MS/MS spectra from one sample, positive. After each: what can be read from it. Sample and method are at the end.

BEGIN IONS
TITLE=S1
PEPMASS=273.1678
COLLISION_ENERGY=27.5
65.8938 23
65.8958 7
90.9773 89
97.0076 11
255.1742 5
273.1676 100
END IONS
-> Ion formula C12H26NaO5+; adduct and structure open. Another ion of the same compound would help confirm this. Much of the strong signal is not assigned to this ion. The spectrum may be mixed. Eluted at 33.1 min.

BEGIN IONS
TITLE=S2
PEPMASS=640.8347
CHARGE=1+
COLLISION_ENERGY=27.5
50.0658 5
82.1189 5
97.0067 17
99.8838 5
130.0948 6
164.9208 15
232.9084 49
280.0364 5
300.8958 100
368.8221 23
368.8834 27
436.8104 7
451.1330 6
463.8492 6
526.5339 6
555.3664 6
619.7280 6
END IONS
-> Reads as inorganic or metal-containing ion. Eluted at 33.1 min.

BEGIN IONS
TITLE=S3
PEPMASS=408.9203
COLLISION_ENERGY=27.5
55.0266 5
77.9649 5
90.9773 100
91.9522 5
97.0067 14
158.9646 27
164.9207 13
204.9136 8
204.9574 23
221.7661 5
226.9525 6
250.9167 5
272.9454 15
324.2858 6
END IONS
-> Reads as inorganic or metal-containing ion. Eluted at 33.1 min.

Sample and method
Species: Homo sapiens
Instrument: Thermo Q Exactive Orbitrap
Sample metadata: method: ACN phase; reversed phase C18; positive mode; extract: ACN phase; material: Adipocyte spheroids; time: day 0; treatment: adipogenic differentiation cocktail; strain: TERT-hWA
Dataset: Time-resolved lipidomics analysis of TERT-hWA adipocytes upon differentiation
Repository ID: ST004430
